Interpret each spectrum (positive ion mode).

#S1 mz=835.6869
# ++++ (60-100%)
184.073
# +++ (25-60%)
835.686 [precursor]
# ++ (5-25%)
185.076, 261.204 [C14H29O4+], 509.278, 653.540, 820.414, 820.535
# + (0-5%)
86.096, 111.043, 165.126, 183.093, 205.119, 305.095, 335.126, 339.289, 377.267, 383.747, 450.279, 473.140, 523.224, 551.306, 551.525, 564.352, 651.521, 661.459, 697.213, 703.359, 760.369, 775.557, 779.497, 790.495, 801.386, 819.539, 820.135, 820.577
Result: Tentative composition C46H96N2O8P+. Observed at 452 s.

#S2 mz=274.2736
# ++++ (60-100%)
274.275 [precursor]
# +++ (25-60%)
212.236 [C14H30N+ (C2H6O2 lost)]
# ++ (5-25%)
88.076 [C4H10NO+], 102.091 [C5H12NO+], 117.069, 133.089, 147.081, 230.154
# + (0-5%)
221.120
Result: Ion formula C16H36NO2+; adduct and structure open. Observed at 454 s.
Chance of each structure: Palmitic acid, CCCCCCCCCCCCCCCC(=O)O as [M+NH4]+: 30%; Lauryldiethanolamine, CCCCCCCCCCCCN(CCO)CCO as [M+H]+: 7%; not listed: 63%

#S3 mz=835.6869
# ++++ (60-100%)
184.073
# ++ (5-25%)
185.075, 835.684 [precursor]
# + (0-5%)
60.081 [C3H10N+], 168.078, 177.087, 179.104, 307.266, 313.271, 361.097, 403.212, 423.792, 461.286, 551.403, 565.255, 653.506, 685.484, 768.577, 778.552, 798.929, 830.505
Result: Ion formula C46H96N2O8P+; adduct and structure open. Likely class: Glycerophospholipids. A better scan would help confirm this. Observed at 455 s.

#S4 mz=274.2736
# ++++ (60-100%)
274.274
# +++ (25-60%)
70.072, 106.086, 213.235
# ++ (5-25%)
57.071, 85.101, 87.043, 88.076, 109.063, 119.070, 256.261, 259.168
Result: [M+H]+ of C16H35NO2; a weak lead is Lauryldiethanolamine, CCCCCCCCCCCCN(CCO)CCO or something close to it. Observed at 455 s.

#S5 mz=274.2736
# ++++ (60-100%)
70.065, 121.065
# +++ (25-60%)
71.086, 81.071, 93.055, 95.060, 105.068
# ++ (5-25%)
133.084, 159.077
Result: Tentative composition C16H36NO2+. Observed at 455 s.

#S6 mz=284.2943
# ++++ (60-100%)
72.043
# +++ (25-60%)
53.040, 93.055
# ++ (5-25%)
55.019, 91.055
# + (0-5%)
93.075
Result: Tentative composition C18H38NO+. Some main peaks are unassigned, so the spectrum may be mixed. Observed at 456 s.

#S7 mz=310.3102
# ++++ (60-100%)
57.070 [C4H9+], 69.070 [C5H9+], 71.085 [C5H11+], 83.086 [C6H11+]
# +++ (25-60%)
55.017 [C3H3O+], 81.070 [C6H9+], 95.084, 97.101 [C7H13+], 109.102, 111.082, 121.099, 149.128, 225.126
# ++ (5-25%)
57.033 [C3H5O+], 72.045 [C3H6NO+], 72.081 [C4H10N+], 83.048, 97.069, 99.008, 111.118 [C8H15+], 115.055, 116.985, 137.135, 147.081, 169.101, 176.128, 182.065, 187.097, 205.122, 205.195, 207.085, 211.148, 219.809, 226.216 [C14H28NO+ (C6H12 lost)], 275.270, 293.283 [C20H37O+ (NH3 lost)]
Result: A weak lead: FA 20:1 amide, C20H39NO, [M+H]+. Observed at 457 s.

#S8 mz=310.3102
# ++++ (60-100%)
55.054 [C4H7+], 57.070 [C4H9+]
# +++ (25-60%)
95.085 [C7H11+]
# ++ (5-25%)
55.019 [C3H3O+], 67.054 [C5H7+], 72.042, 81.069 [C6H9+], 83.047, 83.084, 84.090, 86.058, 97.098, 102.077, 111.079, 114.093, 128.059, 133.100, 164.871, 194.034
# + (0-5%)
69.071, 79.053, 131.079, 252.112
Result: Tentative composition C20H40NO+. Observed at 457 s.

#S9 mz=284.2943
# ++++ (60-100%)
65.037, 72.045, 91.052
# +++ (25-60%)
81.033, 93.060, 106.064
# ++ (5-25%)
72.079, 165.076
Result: Tentative composition C18H38NO+. Observed at 458 s.

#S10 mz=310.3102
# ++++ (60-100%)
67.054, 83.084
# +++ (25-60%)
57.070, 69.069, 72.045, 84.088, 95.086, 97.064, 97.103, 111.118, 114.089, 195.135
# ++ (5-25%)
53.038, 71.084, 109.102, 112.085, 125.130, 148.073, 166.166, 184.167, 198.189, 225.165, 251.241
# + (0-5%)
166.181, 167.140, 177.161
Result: Likely formula C20H39NO ([M+H]+, ion C20H40NO+). Observed at 459 s.

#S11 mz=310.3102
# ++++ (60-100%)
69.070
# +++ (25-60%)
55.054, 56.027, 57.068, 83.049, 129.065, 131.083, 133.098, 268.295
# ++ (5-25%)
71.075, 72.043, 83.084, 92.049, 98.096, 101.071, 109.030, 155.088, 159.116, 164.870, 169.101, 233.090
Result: Tentative composition C20H40NO+. Observed at 459 s.

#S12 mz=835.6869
# ++++ (60-100%)
184.073
# +++ (25-60%)
835.684 [precursor]
# ++ (5-25%)
86.097 [C5H12N+], 89.058, 185.076, 651.538, 778.498, 820.547
# + (0-5%)
58.065, 89.040, 187.018, 219.136, 315.177, 332.040, 469.203, 487.319, 508.369, 537.330, 652.533, 673.398, 719.446, 731.414, 779.483, 803.582, 818.527
Result: Ion formula C46H96N2O8P+; adduct and structure open. A better scan would help confirm this. Observed at 460 s.

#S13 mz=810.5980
# ++++ (60-100%)
184.073
# ++ (5-25%)
86.097 [C5H12N+], 146.981, 627.531 [C41H71O4+]
# + (0-5%)
69.068, 93.071, 95.084, 104.106, 109.099, 125.131, 149.094, 161.135, 165.090, 177.111, 204.113, 207.116, 318.239, 326.276, 328.131, 329.108, 377.215, 435.249, 486.254, 599.423, 608.571, 627.461, 628.532, 629.476, 629.534, 645.470, 715.414, 731.466, 751.448, 752.529, 778.427, 795.360
Result: Probably PC 38:4, C46H84NO8P, as [M+H]+. Observed at 460 s.

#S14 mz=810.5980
# ++++ (60-100%)
184.073
# +++ (25-60%)
86.096 [C5H12N+]
# ++ (5-25%)
56.048, 60.080 [C3H10N+], 71.086 [C5H11+], 81.069 [C6H9+], 85.101 [C6H13+], 98.097 [C6H12N+], 131.049 [C9H7O+], 132.103 [C6H14NO2+], 146.981, 159.116 [C12H15+], 278.202
# + (0-5%)
55.055, 57.069, 67.053, 71.073, 87.100, 91.052, 95.084, 109.066, 117.056, 121.063, 124.986, 124.999, 136.111, 145.106, 166.063, 168.077, 206.152, 214.102, 219.115, 435.194, 471.137, 525.406, 630.470
Result: Likely formula C46H84NO8P ([M+H]+, ion C46H85NO8P+). Observed at 460 s.

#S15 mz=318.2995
# ++++ (60-100%)
57.069 [C4H9+], 70.064
# +++ (25-60%)
55.055 [C4H7+], 68.049, 95.087, 108.068, 147.115
# ++ (5-25%)
79.053 [C6H7+], 88.075, 93.071, 100.074, 102.094, 119.087, 121.101 [C9H13+], 132.100
# + (0-5%)
64.979
Result: Tentative composition C18H40NO3+. Observed at 463 s.

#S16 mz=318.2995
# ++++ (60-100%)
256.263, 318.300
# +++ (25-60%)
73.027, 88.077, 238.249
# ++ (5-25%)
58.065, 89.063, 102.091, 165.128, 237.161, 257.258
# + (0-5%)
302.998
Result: Tentative composition C18H40NO3+. Observed at 465 s.

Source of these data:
Organism: Tunicata
Mass spectrometer: 6545 Q-TOF LC/MS
Preparation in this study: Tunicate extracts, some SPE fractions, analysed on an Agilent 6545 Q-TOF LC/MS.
Material: tunicate
Method: Agilent 6545 Q-TOF LC/MS
Study: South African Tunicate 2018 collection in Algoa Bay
